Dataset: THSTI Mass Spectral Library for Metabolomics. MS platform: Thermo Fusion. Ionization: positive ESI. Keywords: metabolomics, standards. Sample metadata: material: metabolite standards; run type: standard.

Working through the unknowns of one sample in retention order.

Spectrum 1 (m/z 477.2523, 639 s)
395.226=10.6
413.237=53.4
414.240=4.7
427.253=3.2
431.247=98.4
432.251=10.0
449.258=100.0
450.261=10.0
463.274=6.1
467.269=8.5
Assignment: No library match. Tentative formulas, best first: C25H38N2O5P+ 0.18; C24H37N4O4S+ 0.14. Precursor loses CO to 449.258, CH2O2 to 431.247, CH2O2 + H2O to 413.237.

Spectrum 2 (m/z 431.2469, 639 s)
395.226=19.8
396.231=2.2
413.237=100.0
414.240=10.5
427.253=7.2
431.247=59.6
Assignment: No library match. No formula scored well. Precursor loses H2O to 413.237, 2 H2O to 395.226.

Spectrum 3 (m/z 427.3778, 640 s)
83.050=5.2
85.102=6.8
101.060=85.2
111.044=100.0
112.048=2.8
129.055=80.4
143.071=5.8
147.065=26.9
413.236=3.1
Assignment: Likely formula C26H50O4 ([M+H]+, ion C26H51O4+). Likely class: Fatty Acyls. Estimated probability 0.99.
Peaks: 83.050 = C5H7O+; 85.102 = C6H13+; 101.060 = C5H9O2+; 111.044 = C6H7O2+; 129.055 = C6H9O3+; 143.071 = C7H11O3+; 147.065 = C6H11O4+
Candidates for C26H50O4 [M+H]+, with the chance of each: bis(8-methylnonyl) hexanedioate, CC(C)CCCCCCCOC(=O)CCCCC(=O)OCCCCCCCC(C)C (21%); didecyl hexanedioate, CCCCCCCCCCOC(=O)CCCCC(=O)OCCCCCCCCCC (8%); bis(5-methyl-2-propan-2-ylhexyl) hexanedioate, CC(C)CCC(COC(=O)CCCCC(=O)OCC(CCC(C)C)C(C)C)C(C)C (3%); something else (68%)

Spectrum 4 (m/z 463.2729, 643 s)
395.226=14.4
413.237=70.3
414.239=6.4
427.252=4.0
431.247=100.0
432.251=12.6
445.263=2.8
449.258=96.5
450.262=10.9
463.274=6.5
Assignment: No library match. Tentative formulas, best first: C23H43O7S+ 0.16. Precursor loses CH4O to 431.247.

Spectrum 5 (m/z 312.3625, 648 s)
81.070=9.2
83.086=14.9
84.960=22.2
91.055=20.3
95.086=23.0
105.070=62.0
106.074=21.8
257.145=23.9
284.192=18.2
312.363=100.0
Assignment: Best ion formula, uncertain: C21H46N+.

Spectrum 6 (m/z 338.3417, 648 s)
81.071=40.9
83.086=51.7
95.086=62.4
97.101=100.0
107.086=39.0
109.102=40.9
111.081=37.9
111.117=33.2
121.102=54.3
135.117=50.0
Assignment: Likely formula C22H43NO ([M+H]+, ion C22H44NO+). Likely class: Fatty Acyls. Estimated probability 0.96.
Peaks: 81.071 = C6H9+; 83.086 = C6H11+; 95.086 = C7H11+; 97.101 = C7H13+; 107.086 = C8H11+; 109.102 = C8H13+; 111.081 = C7H11O+; 111.117 = C8H15+; 121.102 = C9H13+; 135.117 = C10H15+

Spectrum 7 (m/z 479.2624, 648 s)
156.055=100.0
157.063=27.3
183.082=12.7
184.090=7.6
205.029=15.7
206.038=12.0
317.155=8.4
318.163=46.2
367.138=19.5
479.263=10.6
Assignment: Best ion formula, uncertain: C25H44NaO3S2+. Estimated probability 0.65.
Peaks: 157.063 = C9H10NaO+; 317.155 = C17H26NaO2S+; 318.163 = C17H27NaO2S+•; 367.138 = C17H28NaO3S2+; 479.263 = precursor

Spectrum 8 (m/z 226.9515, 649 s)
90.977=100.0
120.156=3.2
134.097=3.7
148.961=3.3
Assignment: Likely inorganic or metal-containing ion. Estimated probability 0.65.

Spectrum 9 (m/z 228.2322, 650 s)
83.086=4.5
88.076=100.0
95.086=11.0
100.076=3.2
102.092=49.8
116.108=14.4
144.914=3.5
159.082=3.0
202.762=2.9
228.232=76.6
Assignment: Likely Tetradecanamide, CCCCCCCCCCCCCC(N)=O or a close isomer (C14H29NO, [M+H]+). Likely class: Fatty Acyls. Estimated probability 0.71.
Peaks: 83.086 = C6H11+; 88.076 = C4H10NO+; 95.086 = C7H11+; 102.092 = C5H12NO+; 116.108 = C6H14NO+; 228.232 = precursor
Candidates for C14H29NO [M+H]+, with the chance of each: Tetradecanamide, CCCCCCCCCCCCCC(N)=O (40%); something else (60%)

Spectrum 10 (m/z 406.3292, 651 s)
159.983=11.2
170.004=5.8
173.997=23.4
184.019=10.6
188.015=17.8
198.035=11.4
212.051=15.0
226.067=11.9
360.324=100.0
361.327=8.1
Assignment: Best ion formula, uncertain: C23H45NNaO3+. A better scan would help confirm this.

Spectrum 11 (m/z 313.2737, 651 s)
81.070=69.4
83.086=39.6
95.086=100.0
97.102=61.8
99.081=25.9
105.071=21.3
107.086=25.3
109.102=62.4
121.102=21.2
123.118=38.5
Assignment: A weak lead: FA 18:1;O methyl ester, C19H36O3, [M+H]+. Estimated probability 0.57.
Peaks: 81.070 = C6H9+; 83.086 = C6H11+; 95.086 = C7H11+; 97.102 = C7H13+; 99.081 = C6H11O+; 105.071 = C8H9+; 107.086 = C8H11+; 109.102 = C8H13+; 121.102 = C9H13+; 123.118 = C9H15+

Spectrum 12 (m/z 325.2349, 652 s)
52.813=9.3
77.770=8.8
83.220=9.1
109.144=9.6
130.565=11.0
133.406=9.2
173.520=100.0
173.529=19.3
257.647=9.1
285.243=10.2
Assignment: Best ion formula, uncertain: C17H34NaO4+. Much of the strong signal is not assigned to this ion.

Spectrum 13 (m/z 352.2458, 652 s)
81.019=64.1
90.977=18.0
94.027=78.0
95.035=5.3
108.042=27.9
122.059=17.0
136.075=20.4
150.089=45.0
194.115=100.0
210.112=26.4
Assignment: Likely formula C18H35NO4 ([M+Na]+, ion C18H35NNaO4+). Estimated probability 0.75.
Peaks: 81.019 = CH5O4+; 94.027 = C3H5NNaO+; 95.035 = C2H7O4+; 108.042 = C4H7NNaO+; 122.059 = C5H9NNaO+; 136.075 = C6H11NNaO+; 150.089 = C7H13NNaO+; 194.115 = C9H17NNaO2+
Candidates for C18H35NO4 [M+Na]+, with the chance of each: CCCCCCCCC1OOC(CCCCCCCC(N)=O)O1 (in silico) (19%); something else (81%)

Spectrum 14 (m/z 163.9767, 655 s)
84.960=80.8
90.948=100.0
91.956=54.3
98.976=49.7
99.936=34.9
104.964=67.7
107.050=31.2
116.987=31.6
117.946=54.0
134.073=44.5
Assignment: Likely inorganic or metal-containing ion. Estimated probability 0.80.

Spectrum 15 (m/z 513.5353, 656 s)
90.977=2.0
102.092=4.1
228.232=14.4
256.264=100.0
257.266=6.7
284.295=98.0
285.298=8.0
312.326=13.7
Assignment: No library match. Tentative formulas, best first: C32H69N2O2+ 0.73. If right, neutral C32H68N2O2, [M+H]+. Under C32H69N2O2+: assigned ions: 312.326 C20H42NO+, 284.295 C18H38NO+, 256.264 C16H34NO+, 228.232 C14H30NO+, 102.092 C5H12NO+.

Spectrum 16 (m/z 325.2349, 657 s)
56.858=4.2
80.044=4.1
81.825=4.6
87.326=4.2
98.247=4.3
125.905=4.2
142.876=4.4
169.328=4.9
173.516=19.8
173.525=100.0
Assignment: Composition C17H34NaO4+; not identified further. This ion alone may not settle the call. Much of the strong signal is not assigned to this ion.

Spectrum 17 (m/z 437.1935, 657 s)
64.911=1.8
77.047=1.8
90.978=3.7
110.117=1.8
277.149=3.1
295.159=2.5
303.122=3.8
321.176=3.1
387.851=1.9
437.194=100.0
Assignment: Best ion formula, uncertain: C24H30NaO6+. A better scan would help confirm this.

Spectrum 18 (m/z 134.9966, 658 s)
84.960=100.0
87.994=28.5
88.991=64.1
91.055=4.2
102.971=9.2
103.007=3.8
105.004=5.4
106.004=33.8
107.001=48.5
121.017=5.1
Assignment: Likely calcium adduct ion: CaC2H7O4+. Estimated probability 0.92.

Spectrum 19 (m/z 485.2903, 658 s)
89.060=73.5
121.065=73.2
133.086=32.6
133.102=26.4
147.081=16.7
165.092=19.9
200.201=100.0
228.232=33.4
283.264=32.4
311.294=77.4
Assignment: Best ion formula, uncertain: C29H41O6+. This ion alone may not settle the call. Estimated probability 0.66.
Peaks: 121.065 = C8H9O+; 133.102 = C10H13+; 147.081 = C10H11O+; 165.092 = C10H13O2+; 283.264 = C18H35O2+

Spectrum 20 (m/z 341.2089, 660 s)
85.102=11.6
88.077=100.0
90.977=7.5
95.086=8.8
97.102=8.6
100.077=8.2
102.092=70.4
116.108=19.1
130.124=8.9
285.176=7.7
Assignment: Best ion formula, uncertain: C17H34KO4+. This ion alone may not settle the call.

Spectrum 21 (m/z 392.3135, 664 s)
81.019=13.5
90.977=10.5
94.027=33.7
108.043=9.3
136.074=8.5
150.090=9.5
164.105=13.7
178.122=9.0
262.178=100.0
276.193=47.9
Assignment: Likely formula C22H43NO3 ([M+Na]+, ion C22H43NNaO3+). Estimated probability 0.76.
Peaks: 94.027 = C3H5NNaO+; 108.043 = C4H7NNaO+; 136.074 = C6H11NNaO+; 150.090 = C7H13NNaO+; 164.105 = C8H15NNaO+; 262.178 = C14H25NNaO2+; 276.193 = C15H27NNaO2+

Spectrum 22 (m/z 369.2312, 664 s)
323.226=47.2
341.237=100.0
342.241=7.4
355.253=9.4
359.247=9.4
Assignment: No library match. No formula scored well. Precursor loses CO to 341.237, CH2O2 to 323.226.

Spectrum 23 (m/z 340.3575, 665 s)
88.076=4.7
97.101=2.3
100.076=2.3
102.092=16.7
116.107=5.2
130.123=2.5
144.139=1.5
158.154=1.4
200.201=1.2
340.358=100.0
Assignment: [M+H]+ of C22H45NO; a weak lead is Docosanamide, CCCCCCCCCCCCCCCCCCCCCC(N)=O or something close to it. Likely class: Fatty Acyls. Estimated probability 0.66.
Peaks: 88.076 = C4H10NO+; 97.101 = C7H13+; 100.076 = C5H10NO+; 102.092 = C5H12NO+; 116.107 = C6H14NO+; 130.123 = C7H16NO+; 144.139 = C8H18NO+; 158.154 = C9H20NO+; 200.201 = C12H26NO+; 340.358 = precursor
Candidates for C22H45NO [M+H]+, with the chance of each: Docosanamide, CCCCCCCCCCCCCCCCCCCCCC(N)=O (66%); something else (34%)

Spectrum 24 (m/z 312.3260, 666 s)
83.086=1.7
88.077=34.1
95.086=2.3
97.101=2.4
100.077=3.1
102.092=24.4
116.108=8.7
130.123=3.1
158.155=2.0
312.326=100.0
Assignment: Likely formula C20H41NO ([M+H]+, ion C20H42NO+). A better scan would help confirm this. Estimated probability 0.90.
Peaks: 83.086 = C6H11+; 88.077 = C4H10NO+; 95.086 = C7H11+; 97.101 = C7H13+; 100.077 = C5H10NO+; 102.092 = C5H12NO+; 116.108 = C6H14NO+; 130.123 = C7H16NO+; 312.326 = precursor
Candidates for C20H41NO [M+H]+, with the chance of each: Icosanamide, CCCCCCCCCCCCCCCCCCCC(N)=O (20%); N-octadecylacetamide, CCCCCCCCCCCCCCCCCCNC(C)=O (4%); something else (76%)

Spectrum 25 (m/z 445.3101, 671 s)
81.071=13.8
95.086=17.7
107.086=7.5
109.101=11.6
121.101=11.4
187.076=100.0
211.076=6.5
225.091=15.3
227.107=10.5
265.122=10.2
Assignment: Likely Menaquinone-4, CC(C)=CCCC(C)=CCCC(C)=CCCC(C)=CCC1=C(C)C(=O)c2ccccc2C1=O or a close isomer (C31H40O2, [M+H]+). Likely class: Prenol lipids. Estimated probability 0.82.
Peaks: 81.071 = C6H9+; 95.086 = C7H11+; 107.086 = C8H11+; 109.101 = C8H13+; 121.101 = C9H13+; 187.076 = C12H11O2+; 211.076 = C14H11O2+; 225.091 = C15H13O2+; 227.107 = C15H15O2+; 265.122 = C18H17O2+
Candidates for C31H40O2 [M+H]+, with the chance of each: Menaquinone-4, CC(C)=CCCC(C)=CCCC(C)=CCCC(C)=CCC1=C(C)C(=O)c2ccccc2C1=O (24%); CC(C)=CCCC(C)=CCCC(C)=CCCC1(C)C=Cc2c(C)c(O)c3ccccc3c2O1 (4%); something else (72%)

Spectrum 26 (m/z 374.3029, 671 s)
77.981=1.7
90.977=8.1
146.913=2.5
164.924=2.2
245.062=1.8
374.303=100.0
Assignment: Best ion formula, uncertain: C22H41NNaO2+. This ion alone may not settle the call.

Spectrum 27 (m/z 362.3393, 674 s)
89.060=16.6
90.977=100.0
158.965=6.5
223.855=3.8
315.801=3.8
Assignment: Composition C22H45NNaO+; not identified further. This ion alone may not settle the call. Much of the strong signal is not assigned to this ion.

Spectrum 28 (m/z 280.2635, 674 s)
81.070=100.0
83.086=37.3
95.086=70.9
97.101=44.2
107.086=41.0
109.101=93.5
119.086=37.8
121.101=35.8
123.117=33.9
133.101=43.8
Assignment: A weak lead: FA 18:2 amide, C18H33NO, [M+H]+. Estimated probability 0.64.
Peaks: 81.070 = C6H9+; 83.086 = C6H11+; 95.086 = C7H11+; 97.101 = C7H13+; 107.086 = C8H11+; 109.101 = C8H13+; 119.086 = C9H11+; 121.101 = C9H13+; 123.117 = C9H15+; 133.101 = C10H13+

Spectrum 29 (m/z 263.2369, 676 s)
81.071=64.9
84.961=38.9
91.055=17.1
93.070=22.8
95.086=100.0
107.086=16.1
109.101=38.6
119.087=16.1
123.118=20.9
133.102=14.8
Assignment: Likely formula C18H30O ([M+H]+, ion C18H31O+). Estimated probability 0.84.
Peaks: 81.071 = C6H9+; 91.055 = C7H7+; 93.070 = C7H9+; 95.086 = C7H11+; 107.086 = C8H11+; 109.101 = C8H13+; 119.087 = C9H11+; 123.118 = C9H15+; 133.102 = C10H13+

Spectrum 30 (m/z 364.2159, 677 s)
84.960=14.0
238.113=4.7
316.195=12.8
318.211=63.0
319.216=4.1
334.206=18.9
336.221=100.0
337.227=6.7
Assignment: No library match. Tentative formulas, best first: C17H34NO5S+ 0.40. Precursor loses CO to 336.221, CH2O to 334.206, CH2O2 to 318.211.

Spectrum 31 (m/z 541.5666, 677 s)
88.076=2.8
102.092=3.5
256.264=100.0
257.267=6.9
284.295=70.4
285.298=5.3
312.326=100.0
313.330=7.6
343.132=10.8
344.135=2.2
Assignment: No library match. Tentative formulas, best first: C34H73N2O2+ 0.76. If right, neutral C34H72N2O2, [M+H]+. Under C34H73N2O2+: assigned ions: 312.326 C20H42NO+, 284.295 C18H38NO+, 256.264 C16H34NO+.

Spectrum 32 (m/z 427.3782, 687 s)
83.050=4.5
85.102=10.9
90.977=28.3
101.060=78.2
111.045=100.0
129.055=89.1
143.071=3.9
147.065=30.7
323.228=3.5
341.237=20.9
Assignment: Likely formula C26H50O4 ([M+H]+, ion C26H51O4+). Likely class: Fatty Acyls. Estimated probability 0.97.
Peaks: 83.050 = C5H7O+; 85.102 = C6H13+; 101.060 = C5H9O2+; 111.045 = C6H7O2+; 129.055 = C6H9O3+; 147.065 = C6H11O4+
Candidates for C26H50O4 [M+H]+, with the chance of each: bis(8-methylnonyl) hexanedioate, CC(C)CCCCCCCOC(=O)CCCCC(=O)OCCCCCCCC(C)C (21%); didecyl hexanedioate, CCCCCCCCCCOC(=O)CCCCC(=O)OCCCCCCCCCC (8%); bis(5-methyl-2-propan-2-ylhexyl) hexanedioate, CC(C)CCC(COC(=O)CCCCC(=O)OCC(CCC(C)C)C(C)C)C(C)C (3%); something else (68%)

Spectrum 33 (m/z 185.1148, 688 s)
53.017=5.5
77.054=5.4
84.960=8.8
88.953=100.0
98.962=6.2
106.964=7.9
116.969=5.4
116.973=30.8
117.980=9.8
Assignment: Likely inorganic or metal-containing ion. Estimated probability 0.80.

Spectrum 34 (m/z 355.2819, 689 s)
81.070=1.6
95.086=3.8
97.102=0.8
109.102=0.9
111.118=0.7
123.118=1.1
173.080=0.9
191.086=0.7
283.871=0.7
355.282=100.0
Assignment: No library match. No formula scored well. Fragments with one fitting formula: 123.118 C9H15+, 109.102 C8H13+, 97.102 C7H13+, 81.070 C6H9+.
